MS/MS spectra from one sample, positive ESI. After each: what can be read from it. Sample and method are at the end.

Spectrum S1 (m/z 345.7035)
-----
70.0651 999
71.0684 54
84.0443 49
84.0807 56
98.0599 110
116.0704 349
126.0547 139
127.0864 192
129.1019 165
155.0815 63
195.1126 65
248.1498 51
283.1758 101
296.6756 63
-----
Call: By mass alone: 129.1019 C6H13N2O+, 127.0864 C6H11N2O+, 126.0547 C6H8NO2+, 116.0704 C5H10NO2+, 98.0599 C5H8NO+, 84.0807 C5H10N+, 70.0651 C4H8N+. Possible markers: 70.0651 (proline immonium). No confident formula. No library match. Observed at 440 s.

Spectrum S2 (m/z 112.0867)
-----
56.0499 19
68.0494 36
70.0651 999 [C4H8N+ (loss of CH2N2)]
70.9418 337
70.9578 73
84.0809 18
88.9523 251
94.0288 18
94.0643 22
95.0235 21
106.9629 38
107.0011 22
112.0869 90 [precursor]
-----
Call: Ion C5H10N3+, likely [M+H]+ of C5H9N3; structure open. Observed at 436 s.
Chance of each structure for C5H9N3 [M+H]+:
2,5-dihydropyrrole-1-carboximidamide, N=C(N)N1CC=CC1 0.18
pyrrolidin-2-ylcyanamide, N#CNC1CCCN1 0.18
other 0.64

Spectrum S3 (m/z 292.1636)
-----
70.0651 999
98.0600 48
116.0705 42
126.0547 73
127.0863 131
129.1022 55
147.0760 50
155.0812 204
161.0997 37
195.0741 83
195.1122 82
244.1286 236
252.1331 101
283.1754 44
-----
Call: By mass alone: 155.0812 C7H11N2O2+, 129.1022 C6H13N2O+, 127.0863 C6H11N2O+, 126.0547 C6H8NO2+, 70.0651 C4H8N+. Possible markers: 70.0651 (proline immonium). No confident formula. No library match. Observed at 439 s.

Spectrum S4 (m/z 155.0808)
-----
55.9346 46
70.0651 999 [C4H8N+ (loss of C3H3NO2)]
72.9371 167
90.9475 127
113.9635 344
124.0631 34
125.0708 65 [C6H9N2O+ (loss of CH2O)]
126.0550 38
127.0864 209 [C6H11N2O+ (loss of CO)]
128.9507 38
131.9741 233
137.0705 56 [C7H9N2O+ (loss of H2O)]
146.9612 31
155.0812 380 [precursor]
-----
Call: [M+H]+ of C7H10N2O2; a weak lead is Cyclo-prolylglycine, O=C1NCC(=O)N2CCCC12 or something close to it. Class: Carboxylic acids and derivatives. Observed at 434 s.
Chance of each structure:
Cyclo-prolylglycine, O=C1NCC(=O)N2CCCC12 as [M+H]+ 0.54
Glycyl-L-proline, NCC(=O)N1CCCC1C(=O)O as [M+H-H2O]+ 0.04
other 0.42

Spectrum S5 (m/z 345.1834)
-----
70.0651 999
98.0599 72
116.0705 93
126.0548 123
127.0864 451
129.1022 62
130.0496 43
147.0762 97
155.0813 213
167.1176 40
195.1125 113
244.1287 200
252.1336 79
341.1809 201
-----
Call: By mass alone: 155.0813 C7H11N2O2+, 147.0762 C5H11N2O3+, 129.1022 C6H13N2O+, 127.0864 C6H11N2O+, 126.0548 C6H8NO2+, 116.0705 C5H10NO2+, 98.0599 C5H8NO+, 70.0651 C4H8N+. Possible markers: 70.0651 (proline immonium). Tentative formulas, best first: C16H29N2O4S+ (score 0.22, explains 74%). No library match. Observed at 448 s.

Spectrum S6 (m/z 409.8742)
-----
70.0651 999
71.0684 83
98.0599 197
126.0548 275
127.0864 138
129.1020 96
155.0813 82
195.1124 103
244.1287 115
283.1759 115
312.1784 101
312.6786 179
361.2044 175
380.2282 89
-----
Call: By mass alone: 155.0813 C7H11N2O2+, 129.1020 C6H13N2O+, 127.0864 C6H11N2O+, 126.0548 C6H8NO2+, 98.0599 C5H8NO+, 70.0651 C4H8N+. Possible markers: 70.0651 (proline immonium). No confident formula. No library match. Observed at 431 s.

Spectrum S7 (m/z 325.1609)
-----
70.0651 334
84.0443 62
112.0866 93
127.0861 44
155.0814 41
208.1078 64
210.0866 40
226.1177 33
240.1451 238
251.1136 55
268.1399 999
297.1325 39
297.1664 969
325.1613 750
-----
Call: Neutral losses: CO to 297.1664. Tentative formulas, best first: C13H21N6O4+ (score 0.65, explains 97%). The first would be C13H20N6O4 as [M+H]+. Assuming C13H21N6O4+: fragments: 297.1664 C12H21N6O3+, 268.1399 C11H18N5O3+, 251.1136 C11H15N4O3+, 240.1451 C10H18N5O2+, 210.0866 C9H12N3O3+, 208.1078 C10H14N3O2+, 155.0814 C7H11N2O2+, 127.0861 C6H11N2O+, 112.0866 C5H10N3+, 84.0443 C4H6NO+, 70.0651 C4H8N+. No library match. Observed at 437 s.

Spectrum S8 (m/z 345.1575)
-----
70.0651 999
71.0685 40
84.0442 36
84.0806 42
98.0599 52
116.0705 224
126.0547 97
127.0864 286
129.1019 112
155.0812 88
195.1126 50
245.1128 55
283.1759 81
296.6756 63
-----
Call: By mass alone: 155.0812 C7H11N2O2+, 129.1019 C6H13N2O+, 127.0864 C6H11N2O+, 126.0547 C6H8NO2+, 116.0705 C5H10NO2+, 98.0599 C5H8NO+, 70.0651 C4H8N+. Possible markers: 70.0651 (proline immonium). No confident formula. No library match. Observed at 443 s.

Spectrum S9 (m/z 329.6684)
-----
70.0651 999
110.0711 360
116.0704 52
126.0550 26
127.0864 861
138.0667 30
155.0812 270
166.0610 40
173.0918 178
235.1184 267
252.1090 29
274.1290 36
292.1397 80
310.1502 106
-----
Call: By mass alone: 127.0864 C6H11N2O+, 116.0704 C5H10NO2+, 110.0711 C5H8N3+, 70.0651 C4H8N+. Possible markers: 110.0711 (histidine immonium), 70.0651 (proline immonium). No confident formula. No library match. Observed at 430 s.

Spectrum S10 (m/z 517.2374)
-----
70.0651 182 [C4H8N+]
127.0863 157 [C6H11N2O+]
128.0897 15
155.0815 92 [C7H11N2O2+]
156.0848 12
245.1121 47
246.1167 20
323.1305 22 [C9H19N6O7+ (loss of C13H15Na)]
389.1776 103
420.1832 42 [C17H27N5NaO6+ (loss of C5H7NO)]
472.2158 72 [C21H31N5NaO6+ (loss of CH3NO)]
499.2238 41
500.2091 73 [C22H31N5NaO7+ (loss of NH3)]
517.2362 999 [precursor]
-----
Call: Ion C22H34N6NaO7+, likely [M+Na]+ of C22H34N6O7; structure open. Observed at 435 s.
Chance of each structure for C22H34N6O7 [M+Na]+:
NC(=O)CCC(NC(=O)CNC(=O)C1CCCN1C(=O)C1CCCN1C(=O)C1CCCN1)C(=O)O (in silico) 0.15
other 0.85

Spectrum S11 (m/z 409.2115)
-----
70.0651 999 [C4H8N+]
98.0599 89 [C5H8NO+]
110.0711 72
115.0864 71 [C5H11N2O+]
126.0548 119 [C6H8NO2+]
127.0864 464 [C6H11N2O+]
155.0813 131 [C7H11N2O2+]
213.1230 79 [C10H17N2O3+ (loss of C14H12O)]
226.1181 90
244.1286 67
254.1605 50
312.1785 119
360.7047 102
380.2284 50
-----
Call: Tentative composition C24H29N2O4+. Observed at 433 s.

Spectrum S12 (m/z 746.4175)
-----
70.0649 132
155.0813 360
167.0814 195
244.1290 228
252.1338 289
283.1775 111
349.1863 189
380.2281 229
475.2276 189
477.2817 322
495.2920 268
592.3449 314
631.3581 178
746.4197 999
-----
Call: By mass alone: 167.0814 C8H11N2O2+, 155.0813 C7H11N2O2+, 70.0649 C4H8N+. Possible markers: 70.0649 (proline immonium). No confident formula. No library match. Observed at 441 s.

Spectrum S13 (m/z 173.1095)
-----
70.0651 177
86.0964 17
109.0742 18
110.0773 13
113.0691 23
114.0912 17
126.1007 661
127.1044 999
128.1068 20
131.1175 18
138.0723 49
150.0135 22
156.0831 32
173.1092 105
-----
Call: Neutral losses: CH2O2 to 127.1044. By mass alone: 70.0651 C4H8N+. Possible markers: 70.0651 (proline immonium). No confident formula. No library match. Observed at 447 s.

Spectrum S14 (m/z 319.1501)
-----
70.0651 999 [C4H8N+]
84.0444 221 [C4H6NO+]
86.0964 142 [C5H12N+]
92.0782 119
101.0707 159 [C4H9N2O+]
116.0704 133 [C5H10NO2+]
127.0863 135 [C6H11N2O+ (loss of C7H12O6)]
130.0499 168 [C5H8NO3+ (loss of C8H15NO4)]
147.0759 159 [C5H11N2O3+ (loss of C8H12O4)]
169.0605 103 [C7H9N2O3+ (loss of C6H14O4)]
186.0871 109
186.1678 231
244.1294 181
297.1192 239
-----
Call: Ion C13H23N2O7+, likely [M+H]+ of C13H22N2O7; structure open. A better scan would help confirm this. Observed at 449 s.

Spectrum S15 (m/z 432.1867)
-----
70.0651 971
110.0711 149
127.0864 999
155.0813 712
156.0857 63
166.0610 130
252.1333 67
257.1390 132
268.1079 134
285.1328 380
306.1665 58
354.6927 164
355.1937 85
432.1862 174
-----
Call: By mass alone: 155.0813 C7H11N2O2+, 127.0864 C6H11N2O+, 110.0711 C5H8N3+, 70.0651 C4H8N+. Possible markers: 70.0651 (proline immonium). Tentative formulas, best first: C20H26N5O6+ (score 0.44, explains 77%). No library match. Observed at 432 s.

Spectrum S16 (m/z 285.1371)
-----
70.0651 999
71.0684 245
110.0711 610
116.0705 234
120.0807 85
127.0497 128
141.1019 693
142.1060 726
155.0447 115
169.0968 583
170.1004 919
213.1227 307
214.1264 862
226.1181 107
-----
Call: By mass alone: 169.0968 C8H13N2O2+, 141.1019 C7H13N2O+, 127.0497 C5H7N2O2+, 120.0807 C8H10N+, 116.0705 C5H10NO2+, 110.0711 C5H8N3+, 70.0651 C4H8N+. Possible markers: 110.0711 (histidine immonium), 70.0651 (proline immonium). No confident formula. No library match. Observed at 433 s.

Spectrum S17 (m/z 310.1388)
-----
70.0650 416 [C4H8N+]
83.0602 16
84.0442 16
98.0599 80 [C5H8NO+]
116.0704 105 [C5H10NO2+ (loss of C9H10N2O3)]
126.0547 200 [C6H8NO2+ (loss of C8H12N2O3)]
167.1175 51 [C9H15N2O+ (loss of C5H5NO4)]
182.0809 30
195.1125 205 [C10H15N2O2+ (loss of C4H5NO3)]
213.1229 999 [C10H17N2O3+ (loss of C4H3NO2)]
247.1072 42 [C13H15N2O3+ (loss of CH5NO2)]
262.1526 21
292.1285 83 [C14H18N3O4+ (loss of H2O)]
293.1124 33
-----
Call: [M+H]+ of C14H19N3O5; a weak lead is Gln-Tyr, NC(=O)CCC(N)C(=O)NC(Cc1ccc(O)cc1)C(=O)O or something close to it. Class: Carboxylic acids and derivatives. Observed at 432 s.
Chance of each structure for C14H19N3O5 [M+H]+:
Gln-Tyr, NC(=O)CCC(N)C(=O)NC(Cc1ccc(O)cc1)C(=O)O 0.51
other 0.49

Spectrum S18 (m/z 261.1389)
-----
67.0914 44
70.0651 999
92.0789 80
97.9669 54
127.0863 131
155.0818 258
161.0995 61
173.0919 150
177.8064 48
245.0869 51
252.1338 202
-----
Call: By mass alone: 155.0818 C7H11N2O2+, 127.0863 C6H11N2O+, 70.0651 C4H8N+. Possible markers: 70.0651 (proline immonium). No confident formula. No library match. Observed at 439 s.

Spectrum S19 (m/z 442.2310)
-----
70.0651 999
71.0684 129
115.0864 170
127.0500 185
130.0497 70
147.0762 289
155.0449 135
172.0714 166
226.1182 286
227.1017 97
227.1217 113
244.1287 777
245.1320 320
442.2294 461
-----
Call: By mass alone: 172.0714 C6H10N3O3+, 155.0449 C6H7N2O3+, 147.0762 C5H11N2O3+, 130.0497 C5H8NO3+, 127.0500 C5H7N2O2+, 115.0864 C5H11N2O+, 70.0651 C4H8N+. Possible markers: 70.0651 (proline immonium). No confident formula. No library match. Observed at 436 s.

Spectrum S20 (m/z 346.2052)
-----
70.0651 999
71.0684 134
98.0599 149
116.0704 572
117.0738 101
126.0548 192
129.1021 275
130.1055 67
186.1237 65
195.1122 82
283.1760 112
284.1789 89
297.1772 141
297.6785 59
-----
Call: By mass alone: 129.1021 C6H13N2O+, 126.0548 C6H8NO2+, 116.0704 C5H10NO2+, 98.0599 C5H8NO+, 70.0651 C4H8N+. Possible markers: 70.0651 (proline immonium). No confident formula. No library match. Observed at 437 s.

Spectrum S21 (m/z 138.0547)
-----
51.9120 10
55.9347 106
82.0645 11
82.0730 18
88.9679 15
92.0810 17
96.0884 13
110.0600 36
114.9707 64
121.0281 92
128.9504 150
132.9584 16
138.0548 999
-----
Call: Composition C7H8NO2+; not identified further. Observed at 445 s.

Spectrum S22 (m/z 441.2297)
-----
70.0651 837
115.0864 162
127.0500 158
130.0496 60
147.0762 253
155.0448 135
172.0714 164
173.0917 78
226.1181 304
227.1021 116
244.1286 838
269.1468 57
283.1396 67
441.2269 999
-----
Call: By mass alone: 173.0917 C7H13N2O3+, 172.0714 C6H10N3O3+, 155.0448 C6H7N2O3+, 147.0762 C5H11N2O3+, 130.0496 C5H8NO3+, 127.0500 C5H7N2O2+, 115.0864 C5H11N2O+, 70.0651 C4H8N+. Possible markers: 70.0651 (proline immonium). No confident formula. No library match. Observed at 436 s.

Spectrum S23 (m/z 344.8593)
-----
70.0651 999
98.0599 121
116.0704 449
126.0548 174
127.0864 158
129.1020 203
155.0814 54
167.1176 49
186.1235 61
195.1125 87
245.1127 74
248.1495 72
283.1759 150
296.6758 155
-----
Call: By mass alone: 129.1020 C6H13N2O+, 127.0864 C6H11N2O+, 126.0548 C6H8NO2+, 116.0704 C5H10NO2+, 98.0599 C5H8NO+, 70.0651 C4H8N+. Possible markers: 70.0651 (proline immonium). No confident formula. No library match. Observed at 436 s.

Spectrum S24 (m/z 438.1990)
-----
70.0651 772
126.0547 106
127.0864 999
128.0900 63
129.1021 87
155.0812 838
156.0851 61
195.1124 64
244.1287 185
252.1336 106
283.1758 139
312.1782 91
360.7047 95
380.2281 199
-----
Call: By mass alone: 155.0812 C7H11N2O2+, 129.1021 C6H13N2O+, 127.0864 C6H11N2O+, 126.0547 C6H8NO2+, 70.0651 C4H8N+. Possible markers: 70.0651 (proline immonium). Tentative formulas, best first: C22H29N3NaO5+ (score 0.16, explains 76%). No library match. Observed at 442 s.

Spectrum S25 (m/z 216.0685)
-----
55.0546 25
70.0652 53 [C4H8N+ (loss of C5H6O3S)]
71.0684 29
72.0807 519 [C4H10N+ (loss of C5H4O3S)]
73.0841 300
116.0704 967 [C5H10NO2+ (loss of C4H4OS)]
117.0738 893 [C6H13S+ (loss of C3HNO3)]
118.9865 21
122.0600 77 [C7H8NO+ (loss of C2H6O2S)]
138.0548 999 [C7H8NO2+ (loss of C2H6OS)]
152.0702 32
153.0782 918 [C8H11NO2+•]
199.1079 41
216.0680 44 [precursor]
-----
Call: Ion C9H14NO3S+, likely [M+H]+ of C9H13NO3S; structure open. Observed at 444 s.

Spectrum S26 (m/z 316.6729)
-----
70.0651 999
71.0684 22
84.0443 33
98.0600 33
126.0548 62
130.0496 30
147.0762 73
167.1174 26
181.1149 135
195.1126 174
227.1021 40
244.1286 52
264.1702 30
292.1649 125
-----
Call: By mass alone: 70.0651 C4H8N+. Possible markers: 70.0651 (proline immonium). No confident formula. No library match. Observed at 444 s.

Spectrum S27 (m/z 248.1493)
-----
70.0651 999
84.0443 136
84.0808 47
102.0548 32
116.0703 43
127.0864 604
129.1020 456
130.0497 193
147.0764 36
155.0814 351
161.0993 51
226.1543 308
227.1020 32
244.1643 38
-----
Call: By mass alone: 130.0497 C5H8NO3+, 129.1020 C6H13N2O+, 127.0864 C6H11N2O+, 84.0443 C4H6NO+, 70.0651 C4H8N+. Possible markers: 70.0651 (proline immonium). No confident formula. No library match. Observed at 433 s.

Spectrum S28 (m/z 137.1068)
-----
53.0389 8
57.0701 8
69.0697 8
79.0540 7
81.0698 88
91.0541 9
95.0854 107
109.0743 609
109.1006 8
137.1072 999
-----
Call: Composition C8H13N2+; not identified further. Observed at 447 s.

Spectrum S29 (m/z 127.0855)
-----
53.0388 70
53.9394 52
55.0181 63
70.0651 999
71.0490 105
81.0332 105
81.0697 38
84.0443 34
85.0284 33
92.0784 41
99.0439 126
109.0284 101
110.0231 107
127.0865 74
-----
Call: By mass alone: 81.0332 C5H5O+, 71.0490 C4H7O+, 70.0651 C4H8N+, 55.0181 C3H3O+, 53.0388 C4H5+. Possible markers: 70.0651 (proline immonium). No confident formula. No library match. Observed at 441 s.

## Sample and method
Sample origin: Homo sapiens
Run details: method: LC-MS/MS positive, data-dependent MS2 setting IE2; material: saliva
Project: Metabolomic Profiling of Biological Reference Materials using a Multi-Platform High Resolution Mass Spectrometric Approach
Tags: Metabolomics, Biofluid
